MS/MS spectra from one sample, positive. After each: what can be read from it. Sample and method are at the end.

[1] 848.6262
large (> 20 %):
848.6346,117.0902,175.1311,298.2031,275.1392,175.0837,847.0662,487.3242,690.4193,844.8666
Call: Ion formula probably C42H90NO15+. A better scan would help confirm this. tR 6.2 min.

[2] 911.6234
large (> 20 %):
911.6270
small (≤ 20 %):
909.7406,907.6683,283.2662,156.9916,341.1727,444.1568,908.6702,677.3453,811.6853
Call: Ion formula probably C45H92NaO16+. Another ion of the same compound would help confirm this. tR 6.3 min.

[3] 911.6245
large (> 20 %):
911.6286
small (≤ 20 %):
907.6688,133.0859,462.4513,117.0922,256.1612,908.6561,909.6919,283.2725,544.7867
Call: Ion formula probably C45H92NaO16+. Another ion of the same compound would help confirm this. tR 6.4 min.

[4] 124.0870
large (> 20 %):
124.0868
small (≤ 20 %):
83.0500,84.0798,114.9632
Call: Ion C6H10N3+, likely [M+H]+ of C6H9N3; structure open. tR 5.5 min.

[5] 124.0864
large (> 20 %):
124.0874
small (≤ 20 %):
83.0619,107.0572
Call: The ion is C6H10N3+. A better scan would help confirm this. tR 6.5 min.

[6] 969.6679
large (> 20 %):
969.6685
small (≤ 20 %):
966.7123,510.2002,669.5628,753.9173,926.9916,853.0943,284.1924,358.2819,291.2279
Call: Ion formula probably C48H98NaO17+. Another ion of the same compound would help confirm this. tR 6.6 min.

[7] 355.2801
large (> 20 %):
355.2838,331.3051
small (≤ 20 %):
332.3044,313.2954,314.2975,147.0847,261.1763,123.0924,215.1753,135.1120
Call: By mass alone: 135.1120 C5H15N2O2+, 123.0924 C7H11N2+. tR 6.9 min.

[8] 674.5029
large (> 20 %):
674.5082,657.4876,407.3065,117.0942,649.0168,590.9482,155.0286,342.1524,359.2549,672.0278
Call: Ion formula probably C33H72NO12+. A better scan would help confirm this. Much of the strong signal is not assigned to this ion. tR 5.4 min.

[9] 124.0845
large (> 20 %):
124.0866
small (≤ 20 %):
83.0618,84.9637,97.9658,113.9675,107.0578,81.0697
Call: Losses from the precursor: NH3 to 107.0578. tR 5.4 min.

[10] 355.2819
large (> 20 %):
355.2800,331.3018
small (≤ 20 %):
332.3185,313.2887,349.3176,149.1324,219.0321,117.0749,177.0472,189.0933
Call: By mass alone: 149.1324 C11H17+. tR 6.8 min.

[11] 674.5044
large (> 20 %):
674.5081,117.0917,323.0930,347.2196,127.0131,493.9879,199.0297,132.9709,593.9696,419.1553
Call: The ion is C33H72NO12+. A better scan would help confirm this. tR 5.4 min.

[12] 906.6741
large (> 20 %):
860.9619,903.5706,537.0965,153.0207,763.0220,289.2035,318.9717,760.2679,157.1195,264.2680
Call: Ion formula probably C45H96NO16+. A better scan would help confirm this. tR 6.4 min.

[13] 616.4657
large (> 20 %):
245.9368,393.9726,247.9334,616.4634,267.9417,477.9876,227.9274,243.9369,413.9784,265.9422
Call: Ion formula probably C30H66NO11+. A better scan would help confirm this. Much of the strong signal is not assigned to this ion. tR 5.1 min.

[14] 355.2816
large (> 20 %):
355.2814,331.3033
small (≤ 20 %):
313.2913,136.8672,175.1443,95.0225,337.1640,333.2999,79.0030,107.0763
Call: Ion formula probably C21H39O4+. A better scan would help confirm this. tR 6.8 min.

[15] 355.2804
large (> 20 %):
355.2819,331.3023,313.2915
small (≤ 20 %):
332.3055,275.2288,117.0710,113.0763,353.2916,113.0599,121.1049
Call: Ion formula probably C19H40NaO4+. Another ion of the same compound would help confirm this. tR 6.9 min.

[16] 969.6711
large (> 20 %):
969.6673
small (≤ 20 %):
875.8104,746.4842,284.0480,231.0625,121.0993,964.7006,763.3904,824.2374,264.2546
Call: Ion formula probably C48H98NaO17+. Another ion of the same compound would help confirm this. tR 6.6 min.

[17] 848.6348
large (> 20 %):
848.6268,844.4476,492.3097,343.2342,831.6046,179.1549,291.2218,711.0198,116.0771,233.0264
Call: Ion formula probably C42H90NO15+. A better scan would help confirm this. Much of the strong signal is not assigned to this ion. tR 6.1 min.

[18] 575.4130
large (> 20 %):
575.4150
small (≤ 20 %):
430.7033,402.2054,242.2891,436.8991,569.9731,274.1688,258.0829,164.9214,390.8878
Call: Ion formula probably C29H60NaO9+. Another ion of the same compound would help confirm this. tR 6.9 min.

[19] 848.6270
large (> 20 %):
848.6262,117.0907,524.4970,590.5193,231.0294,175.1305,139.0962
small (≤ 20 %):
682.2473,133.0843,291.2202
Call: Ion formula probably C42H90NO15+. A better scan would help confirm this. tR 6.1 min.

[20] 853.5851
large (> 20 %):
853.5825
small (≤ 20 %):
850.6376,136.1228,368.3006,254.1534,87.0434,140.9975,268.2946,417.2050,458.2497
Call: Ion formula probably C42H86NaO15+. Another ion of the same compound would help confirm this. tR 6.1 min.

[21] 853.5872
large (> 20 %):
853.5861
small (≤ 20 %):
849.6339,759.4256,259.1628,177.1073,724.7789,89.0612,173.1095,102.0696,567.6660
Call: Ion formula probably C42H86NaO15+. Another ion of the same compound would help confirm this. tR 6.1 min.

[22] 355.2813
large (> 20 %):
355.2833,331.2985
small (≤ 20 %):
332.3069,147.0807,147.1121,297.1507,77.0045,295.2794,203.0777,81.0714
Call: Ion formula probably C19H40NaO4+. Another ion of the same compound would help confirm this. tR 6.8 min.

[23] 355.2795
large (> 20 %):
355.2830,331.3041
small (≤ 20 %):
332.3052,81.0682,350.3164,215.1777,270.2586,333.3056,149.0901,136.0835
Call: Unassigned. tR 6.9 min.

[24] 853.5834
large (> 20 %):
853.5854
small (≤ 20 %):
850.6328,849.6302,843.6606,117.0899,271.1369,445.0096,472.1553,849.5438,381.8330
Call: Ion formula probably C42H86NaO15+. Another ion of the same compound would help confirm this. tR 6.1 min.

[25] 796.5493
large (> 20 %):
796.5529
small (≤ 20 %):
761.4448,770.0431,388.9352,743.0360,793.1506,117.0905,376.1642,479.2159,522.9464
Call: Ion formula probably C42H80NNaO9P+. Another ion of the same compound would help confirm this. tR 5.9 min.

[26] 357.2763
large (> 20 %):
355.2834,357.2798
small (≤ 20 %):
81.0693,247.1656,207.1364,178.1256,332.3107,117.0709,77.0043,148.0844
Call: Ion formula probably C24H37O2+. A better scan would help confirm this. Much of the strong signal is not assigned to this ion. tR 6.9 min.

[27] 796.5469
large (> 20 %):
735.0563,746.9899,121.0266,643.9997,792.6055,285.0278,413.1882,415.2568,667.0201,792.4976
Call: Ion formula probably C42H80NNaO9P+. Another ion of the same compound would help confirm this. tR 5.9 min.

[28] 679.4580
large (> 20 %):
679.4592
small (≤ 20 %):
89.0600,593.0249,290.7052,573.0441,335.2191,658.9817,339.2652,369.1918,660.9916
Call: Ion formula probably C33H68NaO12+. Another ion of the same compound would help confirm this. tR 5.3 min.

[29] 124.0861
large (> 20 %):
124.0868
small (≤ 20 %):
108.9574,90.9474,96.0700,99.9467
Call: The ion is C6H10N3+. A better scan would help confirm this. tR 5.6 min.

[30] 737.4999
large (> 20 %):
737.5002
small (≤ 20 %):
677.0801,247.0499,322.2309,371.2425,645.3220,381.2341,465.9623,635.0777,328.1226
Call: Ion formula probably C36H74NaO13+. Another ion of the same compound would help confirm this. tR 5.6 min.

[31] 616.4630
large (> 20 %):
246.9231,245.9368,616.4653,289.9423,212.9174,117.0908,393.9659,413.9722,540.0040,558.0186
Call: Ion formula probably C30H66NO11+. A better scan would help confirm this. Much of the strong signal is not assigned to this ion. tR 5.1 min.

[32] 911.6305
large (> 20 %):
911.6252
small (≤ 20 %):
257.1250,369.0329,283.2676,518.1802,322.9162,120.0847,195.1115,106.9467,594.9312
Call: Ion formula probably C45H92NaO16+. Another ion of the same compound would help confirm this. tR 6.3 min.

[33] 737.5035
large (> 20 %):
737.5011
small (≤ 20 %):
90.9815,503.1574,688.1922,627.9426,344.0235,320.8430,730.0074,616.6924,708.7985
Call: Ion formula probably C36H74NaO13+. Another ion of the same compound would help confirm this. tR 5.6 min.

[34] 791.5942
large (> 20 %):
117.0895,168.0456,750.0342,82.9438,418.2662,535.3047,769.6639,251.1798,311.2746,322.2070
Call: Ion formula probably C42H84N2O9P+. A better scan would help confirm this. tR 5.9 min.

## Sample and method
Acquired on: maXis
Study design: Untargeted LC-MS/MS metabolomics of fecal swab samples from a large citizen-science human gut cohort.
Sample metadata: run type: blank
Project: AmericanGut3K dataset
MassIVE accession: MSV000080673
